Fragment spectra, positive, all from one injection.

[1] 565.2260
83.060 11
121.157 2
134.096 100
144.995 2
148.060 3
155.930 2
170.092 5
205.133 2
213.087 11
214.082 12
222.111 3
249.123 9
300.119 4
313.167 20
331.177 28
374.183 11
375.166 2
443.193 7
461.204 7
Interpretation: By mass alone: 170.092 C7H12N3O2+, 134.096 C9H12N+, 83.060 C4H7N2+. Candidate ion formulas, none certain: C24H33N6O10+, score 0.12. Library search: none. It comes off at 106 s.

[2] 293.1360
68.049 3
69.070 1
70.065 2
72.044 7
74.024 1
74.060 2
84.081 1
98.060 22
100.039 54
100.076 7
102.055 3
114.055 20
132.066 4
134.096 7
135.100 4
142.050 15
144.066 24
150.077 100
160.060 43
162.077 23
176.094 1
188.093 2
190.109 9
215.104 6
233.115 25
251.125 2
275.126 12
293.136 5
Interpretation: Neutral losses: H2O to 275.126, C2H4O2 to 233.115. By mass alone: 162.077 C7H8N5+, 160.060 C6H10NO4+, 150.077 C6H8N5+, 144.066 C6H10NO3+, 142.050 C6H8NO3+, 134.096 C9H12N+, 114.055 C5H8NO2+, 100.076 C5H10NO+, 100.039 C4H6NO2+, 98.060 C5H8NO+, 72.044 C3H6NO+. No confident formula. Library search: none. It comes off at 97 s.

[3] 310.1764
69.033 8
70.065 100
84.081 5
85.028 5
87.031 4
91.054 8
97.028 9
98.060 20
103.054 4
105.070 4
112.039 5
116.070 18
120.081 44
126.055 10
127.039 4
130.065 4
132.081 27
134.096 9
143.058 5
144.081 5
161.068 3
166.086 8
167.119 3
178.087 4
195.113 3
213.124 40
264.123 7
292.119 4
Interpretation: Tentatively Pro-Pro-Pro, O=C(O)C1CCCN1C(=O)C1CCCN1C(=O)C1CCCN1 or a related isomer (C15H23N3O4, [M+H]+). It comes off at 106 s.
Peak formulas, by exact mass: 69.033 C4H5O+ | 70.065 C4H8N+ | 84.081 C5H10N+ | 85.028 C4H5O2+ | 91.054 C7H7+ | 97.028 C5H5O2+ | 98.060 C5H8NO+ | 103.054 C8H7+ | 112.039 C5H6NO2+ | 116.070 C5H10NO2+ | 120.081 C8H10N+ | 126.055 C6H8NO2+ | 132.081 C9H10N+ | 134.096 C9H12N+ | 144.081 C10H10N+ | 166.086 C9H12NO2+ | 213.124 C10H17N2O3+ | 264.123 C14H18NO4+
Candidates for C15H23N3O4 [M+H]+, with the chance of each: Pro-Pro-Pro, O=C(O)C1CCCN1C(=O)C1CCCN1C(=O)C1CCCN1 (67%) | none of these (33%)

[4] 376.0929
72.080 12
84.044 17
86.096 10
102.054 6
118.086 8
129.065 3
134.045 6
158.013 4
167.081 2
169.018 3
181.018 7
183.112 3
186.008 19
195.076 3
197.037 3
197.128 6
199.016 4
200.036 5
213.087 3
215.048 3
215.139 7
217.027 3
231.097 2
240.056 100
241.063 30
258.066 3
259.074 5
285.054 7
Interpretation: Likely iron adduct ion: FeC13H24N2O7+. It comes off at 104 s.

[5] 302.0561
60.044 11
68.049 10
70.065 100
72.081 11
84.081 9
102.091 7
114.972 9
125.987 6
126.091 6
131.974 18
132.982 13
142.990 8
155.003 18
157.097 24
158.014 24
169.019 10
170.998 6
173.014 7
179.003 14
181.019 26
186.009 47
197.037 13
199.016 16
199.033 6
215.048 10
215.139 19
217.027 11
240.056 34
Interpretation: By mass alone: 84.081 C5H10N+, 72.081 C4H10N+, 70.065 C4H8N+, 68.049 C4H6N+, 60.044 C2H6NO+. Often a marker: 70.065 (proline immonium); isomers are possible. No confident formula. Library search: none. It comes off at 104 s.

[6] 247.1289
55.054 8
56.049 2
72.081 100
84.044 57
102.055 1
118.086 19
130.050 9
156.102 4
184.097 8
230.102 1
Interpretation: [M+H]+ of C10H18N2O5, probably gamma-glutamylvaline, CC(C)C(NC(=O)CCC(N)C(=O)O)C(=O)O. Likely class: Carboxylic acids and derivatives. It comes off at 100 s.
Peak formulas, by exact mass: 55.054 C4H7+ | 72.081 C4H10N+ valine immonium | 84.044 C4H6NO+ | 118.086 C5H12NO2+ from *NC(C(=O)O)C(C)C | 130.050 C5H8NO3+ from *C(=O)CCC(N)C(=O)O | 156.102 C8H14NO2+ | 184.097 C9H14NO3+
Candidates for C10H18N2O5 [M+H]+, with the chance of each: gamma-glutamylvaline, CC(C)C(NC(=O)CCC(N)C(=O)O)C(=O)O (71%) | 2-amino-5-[[(1S)-1-carboxybutyl]amino]-5-oxopentanoic acid, CCCC(NC(=O)CCC(N)C(=O)O)C(=O)O (4%) | none of these (25%)

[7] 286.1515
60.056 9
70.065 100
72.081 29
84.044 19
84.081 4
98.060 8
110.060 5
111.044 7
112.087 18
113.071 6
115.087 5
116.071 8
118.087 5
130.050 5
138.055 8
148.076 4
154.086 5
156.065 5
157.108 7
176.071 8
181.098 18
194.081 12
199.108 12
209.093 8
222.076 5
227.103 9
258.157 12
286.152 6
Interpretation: Ion formula probably C11H20N5O4+. It comes off at 100 s.
Peak formulas, by exact mass: 70.065 C4H8N+ | 72.081 C4H10N+ | 84.044 C4H6NO+ | 84.081 C5H10N+ | 98.060 C5H8NO+ | 110.060 C6H8NO+ | 111.044 C6H7O2+ | 112.087 C5H10N3+ | 113.071 C5H9N2O+ | 115.087 C5H11N2O+ | 116.071 C5H10NO2+ | 118.087 C5H12NO2+ | 130.050 C5H8NO3+ | 138.055 C7H8NO2+ | 148.076 C9H10NO+ | 154.086 C8H12NO2+ | 156.065 C7H10NO3+ | 157.108 C6H13N4O+ | 181.098 C9H13N2O2+ | 199.108 C9H15N2O3+ | 227.103 C10H15N2O4+ | 258.157 C10H20N5O3+ | 286.152 C11H20N5O4+ (precursor)
Candidates for C11H19N5O4 [M+H]+, with the chance of each: cyclo(L-arginyl-glutamyl), N=C(N)NCCCC1NC(=O)C(CCC(=O)O)NC1=O (13%) | none of these (87%)

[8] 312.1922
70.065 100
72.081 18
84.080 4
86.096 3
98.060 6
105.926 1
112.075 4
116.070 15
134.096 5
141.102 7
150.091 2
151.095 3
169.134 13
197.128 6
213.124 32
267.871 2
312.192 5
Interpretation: Tentatively Pro-Val-Pro, CC(C)C(NC(=O)C1CCCN1)C(=O)N1CCCC1C(=O)O or a related isomer (C15H25N3O4, [M+H]+). Likely class: Carboxylic acids and derivatives. It comes off at 101 s.
Peak formulas, by exact mass: 70.065 C4H8N+ | 72.081 C4H10N+ | 84.080 C5H10N+ | 98.060 C5H8NO+ | 116.070 C5H10NO2+ | 134.096 C9H12N+ | 141.102 C7H13N2O+ | 169.134 C9H17N2O+ | 197.128 C10H17N2O2+ | 213.124 C10H17N2O3+ | 312.192 C15H26N3O4+ (precursor)
Candidates for C15H25N3O4 [M+H]+, with the chance of each: Pro-Val-Pro, CC(C)C(NC(=O)C1CCCN1)C(=O)N1CCCC1C(=O)O (61%) | Val-pro-pro, CC(C)C(N)C(=O)N1CCCC1C(=O)N1CCCC1C(=O)O (6%) | none of these (33%)

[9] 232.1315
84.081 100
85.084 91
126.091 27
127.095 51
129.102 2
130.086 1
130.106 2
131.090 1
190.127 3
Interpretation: By mass alone: 126.091 C7H12NO+, 84.081 C5H10N+. Often a marker: 84.081 (lysine or pipecolate immonium); isomers are possible. No confident formula. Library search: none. It comes off at 103 s.

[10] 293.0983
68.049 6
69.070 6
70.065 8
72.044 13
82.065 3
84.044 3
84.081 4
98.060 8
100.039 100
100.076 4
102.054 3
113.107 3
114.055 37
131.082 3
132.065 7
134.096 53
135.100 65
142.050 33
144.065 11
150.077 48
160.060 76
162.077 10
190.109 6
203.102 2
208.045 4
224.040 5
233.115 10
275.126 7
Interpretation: [M+H]+ of C10H16N2O8; best candidate, uncertain: EDDS, O=C(O)CC(NCCNC(CC(=O)O)C(=O)O)C(=O)O. Likely class: Carboxylic acids and derivatives. It comes off at 99 s.
Peak formulas, by exact mass: 68.049 C4H6N+ | 69.070 C5H9+ | 70.065 C4H8N+ | 72.044 C3H6NO+ | 98.060 C5H8NO+ | 100.039 C4H6NO2+ | 114.055 C5H8NO2+ | 132.065 C5H10NO3+ | 134.096 C9H12N+ | 142.050 C6H8NO3+ | 144.065 C6H10NO3+ | 160.060 C6H10NO4+ | 208.045 C6H10NO7+ | 224.040 C6H10NO8+
Candidates for C10H16N2O8 [M+H]+, with the chance of each: EDDS, O=C(O)CC(NCCNC(CC(=O)O)C(=O)O)C(=O)O (70%) | CCN(NC(CC(=O)O)C(=O)O)C(CC(=O)O)C(=O)O (4%) | CC(NC(CC(=O)O)C(=O)O)NC(CC(=O)O)C(=O)O (3%) | O=COCC(NCCNC(CC(=O)O)C(=O)O)C(=O)O (3%) | none of these (20%)

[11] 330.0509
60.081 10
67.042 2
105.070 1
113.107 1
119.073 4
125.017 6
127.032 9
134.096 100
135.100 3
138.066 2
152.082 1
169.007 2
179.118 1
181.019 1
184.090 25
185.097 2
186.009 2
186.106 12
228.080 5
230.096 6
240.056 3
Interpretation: By mass alone: 60.081 C3H10N+. No confident formula. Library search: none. It comes off at 101 s.

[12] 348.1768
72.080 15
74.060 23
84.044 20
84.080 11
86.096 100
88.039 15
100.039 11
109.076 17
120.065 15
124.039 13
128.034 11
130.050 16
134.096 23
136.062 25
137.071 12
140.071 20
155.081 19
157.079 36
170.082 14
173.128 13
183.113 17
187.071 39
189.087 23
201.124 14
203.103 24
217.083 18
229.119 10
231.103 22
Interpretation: Ion formula probably C14H26N3O7+. It comes off at 107 s.
Peak formulas, by exact mass: 72.080 C4H10N+ | 74.060 C3H8NO+ | 84.044 C4H6NO+ | 84.080 C5H10N+ | 86.096 C5H12N+ | 88.039 C3H6NO2+ | 100.039 C4H6NO2+ | 109.076 C6H9N2+ | 120.065 C4H10NO3+ | 124.039 C6H6NO2+ | 128.034 C5H6NO3+ | 130.050 C5H8NO3+ | 134.096 C9H12N+ | 137.071 C7H9N2O+ | 140.071 C7H10NO2+ | 155.081 C7H11N2O2+ | 170.082 C8H12NO3+ | 173.128 C8H17N2O2+ | 183.113 C9H15N2O2+ | 187.071 C7H11N2O4+ | 189.087 C7H13N2O4+ | 201.124 C9H17N2O3+ | 203.103 C8H15N2O4+ | 229.119 C10H17N2O4+
Candidates for C14H25N3O7 [M+H]+, with the chance of each: Ile-Asp-Thr, CCC(C)C(N)C(=O)NC(CC(=O)O)C(=O)NC(C(=O)O)C(C)O (11%) | Asp-Leu-Thr, CC(C)CC(NC(=O)C(N)CC(=O)O)C(=O)NC(C(=O)O)C(C)O (6%) | Leu-Asp-Thr, CC(C)CC(N)C(=O)NC(CC(=O)O)C(=O)NC(C(=O)O)C(C)O (6%) | Asp-Ile-Thr, CCC(C)C(NC(=O)C(N)CC(=O)O)C(=O)NC(C(=O)O)C(C)O (4%) | Ile-Thr-Asp, CCC(C)C(N)C(=O)NC(C(=O)NC(CC(=O)O)C(=O)O)C(C)O (4%) | none of these (69%)

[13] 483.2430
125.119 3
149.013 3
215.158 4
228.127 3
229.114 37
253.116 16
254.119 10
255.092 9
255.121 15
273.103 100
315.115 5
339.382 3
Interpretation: The ion is C20H36N4NaO8+. A better scan would help confirm this. It comes off at 105 s.
Peak formulas, by exact mass: 229.114 C5H17N4O6+ | 253.116 C10H18N2NaO4+ | 255.092 C18H11N2+ | 273.103 C6H17N4O8+
Candidates for C10H18N2O4 [2M+Na]+, with the chance of each: N,N'-Diacetyl-lysine, CC(=O)NCCCCC(NC(C)=O)C(=O)O (30%) | none of these (70%)

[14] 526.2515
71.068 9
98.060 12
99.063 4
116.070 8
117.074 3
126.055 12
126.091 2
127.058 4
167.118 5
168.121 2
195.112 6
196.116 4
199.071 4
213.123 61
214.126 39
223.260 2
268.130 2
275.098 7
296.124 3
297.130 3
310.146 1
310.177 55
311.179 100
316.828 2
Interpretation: Ion C23H36N5O9+, likely [M+H]+ of C23H35N5O9; structure open. Likely class: Polypeptides. A better scan would help confirm this. It comes off at 101 s.
Peak formulas, by exact mass: 98.060 C5H8NO+ | 116.070 C5H10NO2+ | 126.055 C6H8NO2+ | 167.118 C9H15N2O+ | 195.112 C10H15N2O2+ | 199.071 C8H11N2O4+ | 213.123 C10H17N2O3+ | 275.098 C9H15N4O6+ | 310.177 C15H24N3O4+
Candidates for C23H35N5O9 [M+H]+, with the chance of each: CC(O)C(NC(=O)C(N)CC(=O)O)C(=O)N1CCCC1C(=O)N1CCCC1C(=O)N1CCCC1C(=O)O (in silico) (6%) | NC(CCC(=O)O)C(=O)NC(CO)C(=O)N1CCCC1C(=O)N1CCCC1C(=O)N1CCCC1C(=O)O (3%) | NC(CO)C(=O)NC(CCC(=O)O)C(=O)N1CCCC1C(=O)N1CCCC1C(=O)N1CCCC1C(=O)O (in silico) (3%) | none of these (88%)

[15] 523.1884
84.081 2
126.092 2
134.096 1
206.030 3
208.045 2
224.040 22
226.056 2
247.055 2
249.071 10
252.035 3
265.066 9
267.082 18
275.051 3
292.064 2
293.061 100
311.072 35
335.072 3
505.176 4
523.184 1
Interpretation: Candidate ion formulas, none certain: C19H31N4O13+, score 0.61. If right, neutral C19H30N4O13, [M+H]+. Assuming C19H31N4O13+: fragments: 311.072 C9H15N2O10+, 293.061 C9H13N2O9+, 267.082 C8H15N2O8+, 265.066 C8H13N2O8+, 249.071 C8H13N2O7+, 224.040 C6H10NO8+. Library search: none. It comes off at 103 s.

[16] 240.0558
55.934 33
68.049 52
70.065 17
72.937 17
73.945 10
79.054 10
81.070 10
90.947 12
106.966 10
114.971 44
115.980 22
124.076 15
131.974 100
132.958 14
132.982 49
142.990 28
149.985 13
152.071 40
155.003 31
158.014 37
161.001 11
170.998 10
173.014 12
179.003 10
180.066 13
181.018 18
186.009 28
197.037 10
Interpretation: Likely iron adduct ion: FeC9H16N2O2+. It comes off at 104 s.

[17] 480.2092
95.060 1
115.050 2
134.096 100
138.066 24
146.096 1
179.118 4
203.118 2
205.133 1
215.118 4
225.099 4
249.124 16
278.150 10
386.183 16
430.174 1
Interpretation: Ion formula probably C21H30N5O8+. Another ion of the same compound would help confirm this. It comes off at 97 s.
Peak formulas, by exact mass: 134.096 C9H12N+ | 138.066 C6H8N3O+ | 249.124 C13H17N2O3+ | 278.150 C14H20N3O3+

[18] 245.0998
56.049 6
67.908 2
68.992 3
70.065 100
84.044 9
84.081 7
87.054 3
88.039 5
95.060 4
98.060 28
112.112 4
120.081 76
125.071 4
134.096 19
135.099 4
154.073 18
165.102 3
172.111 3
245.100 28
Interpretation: By mass alone: 120.081 C8H10N+, 98.060 C5H8NO+, 84.081 C5H10N+, 84.044 C4H6NO+, 70.065 C4H8N+, 56.049 C3H6N+. Often a marker: 120.081 (phenylalanine immonium), 70.065 (proline immonium); isomers are possible. No confident formula. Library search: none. It comes off at 97 s.

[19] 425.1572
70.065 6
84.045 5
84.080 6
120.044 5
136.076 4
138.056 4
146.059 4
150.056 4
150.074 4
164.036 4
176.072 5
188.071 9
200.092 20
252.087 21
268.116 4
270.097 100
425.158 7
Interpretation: By mass alone: 120.044 C7H6NO+, 84.080 C5H10N+, 70.065 C4H8N+. No confident formula. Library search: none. It comes off at 98 s.

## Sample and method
Organism or sample type: Amycolatopsis japonicum
Mass spectrometer: Orbitrap ID-X
Preparation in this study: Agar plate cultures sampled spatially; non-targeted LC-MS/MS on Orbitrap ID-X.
Setting: agar plate
Project: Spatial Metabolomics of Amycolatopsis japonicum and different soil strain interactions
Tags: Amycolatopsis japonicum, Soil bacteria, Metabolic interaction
